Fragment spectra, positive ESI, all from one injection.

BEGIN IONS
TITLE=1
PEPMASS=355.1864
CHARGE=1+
56.9653 111
70.0654 428 C4H8N+
72.0810 252 C4H10N+
73.0287 210 C3H5O2+
84.0444 92 C4H6NO+
84.0811 144 C5H10N+
86.0964 239 C5H12N+
89.0598 306 C4H9O2+
96.0441 97 C5H6NO+
110.0713 437
114.1024 207
116.0707 313 C5H10NO2+
120.0808 254 C8H10N+
133.0861 145
164.1068 356 C10H14NO+
168.1020 93 C9H14NO2+
170.0810 102 C8H12NO3+
188.0706 466 C11H10NO2+
194.0813 98 C10H12NO3+
201.0068 384
205.0974 95 C11H13N2O2+
212.1273 354 C11H18NO3+
219.0177 108
242.1025 137 C11H16NO5+
301.1175 90
303.1204 173
307.1643 596 C16H23N2O4+ (loss of CH4O2)
355.1862 999 precursor
END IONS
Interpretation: Ion formula probably C17H27N2O6+. A better scan would help confirm this. It comes off at 63 s.
Candidates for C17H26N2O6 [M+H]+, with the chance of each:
- CC(CC(C)C(=O)N1CCCC1C(=O)O)C(=O)N1CCCC1C(=O)O 0.17
- CC(C)CC1C(=O)N2CCCC2C2(O)OC(C(=O)O)(C(C)C)C(=O)N12 0.05
- none of these 0.78

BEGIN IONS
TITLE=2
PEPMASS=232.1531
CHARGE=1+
55.0547 57 C4H7+
56.9652 37
70.0654 123 C4H8N+
71.0686 33
72.0810 999 C4H10N+
73.0843 87
84.0808 37
84.9598 59
86.0965 798 C5H12N+
87.0997 203
88.1031 37
98.0601 34
99.0440 55 C5H7O2+
99.0804 39
112.1120 117 C7H14N+
116.0705 308 C5H10NO2+
117.0547 87 C5H9O3+
117.0739 217
118.0751 240
118.0861 35
126.0912 227 C7H12NO+
132.1017 61 C6H14NO2+
158.1176 77 C8H16NO2+ (loss of C3H6O2)
172.1330 46 C9H18NO2+ (loss of C2H4O2)
186.1126 34
186.1488 371 C10H20NO2+ (loss of CH2O2)
232.1550 54 precursor
END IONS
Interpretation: Ion formula probably C11H22NO4+. It comes off at 63 s.

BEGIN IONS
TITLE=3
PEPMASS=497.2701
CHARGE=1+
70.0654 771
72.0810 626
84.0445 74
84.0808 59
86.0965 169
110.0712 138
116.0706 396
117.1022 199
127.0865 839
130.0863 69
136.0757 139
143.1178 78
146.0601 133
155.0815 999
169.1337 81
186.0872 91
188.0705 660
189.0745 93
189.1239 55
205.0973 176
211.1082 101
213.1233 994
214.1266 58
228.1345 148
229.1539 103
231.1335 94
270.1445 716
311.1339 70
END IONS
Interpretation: Fragments with one fitting formula: 169.1337 C9H17N2O+, 155.0815 C7H11N2O2+, 143.1178 C7H15N2O+, 136.0757 C8H10NO+, 130.0863 C6H12NO2+, 127.0865 C6H11N2O+, 117.1022 C5H13N2O+, 116.0706 C5H10NO2+, 110.0712 C5H8N3+, 86.0965 C5H12N+, 84.0808 C5H10N+, 84.0445 C4H6NO+, 72.0810 C4H10N+, 70.0654 C4H8N+. Possible markers: 86.0965 (leucine or isoleucine immonium), 70.0654 (proline immonium). It comes off at 60 s.

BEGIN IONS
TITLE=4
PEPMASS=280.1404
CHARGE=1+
70.0654 62 C4H8N+
72.0810 37
86.0601 40 C4H8NO+
86.0965 50 C5H12N+
87.0441 50 C4H7O2+
87.0553 38
89.0597 32
99.0440 34
103.0389 117 C4H7O3+
114.1026 44 C5H12N3+
116.0705 37
117.0545 69 C5H9O3+
120.0807 283 C8H10N+
164.0931 999 C7H10N5+
165.0972 35
166.0862 163 C9H12NO2+
240.0179 32
280.1398 74 precursor
END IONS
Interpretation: Ion formula probably C12H18N5O3+. It comes off at 64 s.
Candidates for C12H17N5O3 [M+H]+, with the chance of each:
- CN(C)c1ncnc2c1ncn2C1CC(O)C(CO)O1 0.07
- N6-Ethyl-deoxyadenosine, CCNc1ncnc2c1ncn2C1CC(O)C(CO)O1 0.04
- none of these 0.89

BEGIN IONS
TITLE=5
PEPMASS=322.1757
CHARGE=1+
60.0448 45 C2H6NO+
70.0654 115 C4H8N+
72.0810 363 C4H10N+
84.0445 39
86.0601 43 C4H8NO+
86.0964 110 C5H12N+
87.0442 42 C4H7O2+
99.0441 35
110.0712 107 C5H8N3+
114.0916 41 C6H12NO+
116.0705 58 C5H10NO2+
120.0807 867 C8H10N+
132.0807 139 C9H10N+
144.0808 70 C10H10N+
146.0600 168 C9H8NO+
147.0633 37
159.1127 129 C7H15N2O2+
175.1069 52 C7H15N2O3+
188.0705 368 C11H10NO2+
189.0739 99
219.1492 401 C13H19N2O+
239.1138 36
247.1436 77 C14H19N2O2+ (loss of C2H5NO2)
263.1342 38
277.0931 74
280.1744 57
303.1405 999
304.1440 301
END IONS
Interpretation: Likely formula C16H23N3O4 ([M+H]+, ion C16H24N3O4+). It comes off at 61 s.

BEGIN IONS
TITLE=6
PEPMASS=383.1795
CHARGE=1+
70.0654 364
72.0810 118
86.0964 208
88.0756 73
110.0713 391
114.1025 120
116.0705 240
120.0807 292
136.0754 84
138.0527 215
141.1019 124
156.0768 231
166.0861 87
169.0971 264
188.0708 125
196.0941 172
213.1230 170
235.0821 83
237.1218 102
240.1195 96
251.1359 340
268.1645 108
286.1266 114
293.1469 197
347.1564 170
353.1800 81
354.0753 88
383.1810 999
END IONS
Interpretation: Precursor loses C6H10O4 to 237.1218. Fragments with one fitting formula: 169.0971 C8H13N2O2+, 156.0768 C6H10N3O2+, 120.0807 C8H10N+, 116.0705 C5H10NO2+, 114.1025 C5H12N3+, 110.0713 C5H8N3+, 88.0756 C4H10NO+, 86.0964 C5H12N+, 72.0810 C4H10N+, 70.0654 C4H8N+. Possible markers: 120.0807 (phenylalanine immonium), 110.0713 (histidine immonium), 86.0964 (leucine or isoleucine immonium). It comes off at 62 s.

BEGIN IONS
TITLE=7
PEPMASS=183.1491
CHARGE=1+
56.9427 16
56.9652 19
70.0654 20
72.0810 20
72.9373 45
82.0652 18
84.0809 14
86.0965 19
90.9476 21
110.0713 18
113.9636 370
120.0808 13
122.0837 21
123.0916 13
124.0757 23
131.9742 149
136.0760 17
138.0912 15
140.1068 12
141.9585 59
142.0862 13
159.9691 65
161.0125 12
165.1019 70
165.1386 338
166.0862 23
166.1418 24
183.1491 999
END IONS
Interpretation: Ion formula probably C10H19N2O+. It comes off at 62 s.

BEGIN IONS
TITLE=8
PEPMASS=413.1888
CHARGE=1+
70.0654 350 C4H8N+
72.0808 76 C4H10N+
86.0964 145 C5H12N+
110.0714 115
116.0707 152 C5H10NO2+
129.1020 62 C6H13N2O+
138.0525 289 C5H9NNaO2+
143.0310 63 C4H8NaO4+
146.0597 68 C9H8NO+
154.0842 65 C6H13NNaO2+
156.1380 60 C9H18NO+
188.0706 340 C11H10NO2+
196.0944 163 C8H15NNaO3+
205.0971 93 C11H13N2O2+
213.1242 88
229.1545 132 C11H21N2O3+
240.0175 60
244.1284 63
251.1359 454 C11H20N2NaO3+
258.0282 57
261.0543 100
270.1300 120 C11H21NNaO5+
293.1463 200 C13H22N2NaO4+
294.1455 59 C16H22O5+•
303.1421 180 C12H24NaO7+
316.1362 152 C12H23NNaO7+ (loss of C5H7NO)
377.1680 201
413.1908 999 precursor
END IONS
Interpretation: Ion formula probably C17H30N2NaO8+. A better scan would help confirm this. It comes off at 59 s.

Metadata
Sample origin: Homo sapiens
Mass spectrometer: Q Exactive
Study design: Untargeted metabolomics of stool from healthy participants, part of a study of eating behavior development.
Sample: material: stool; extract: ethanol-water (9:1); clinical group: healthy; method: C18 RP-UHPLC, Q Exactive, positive mode
Study: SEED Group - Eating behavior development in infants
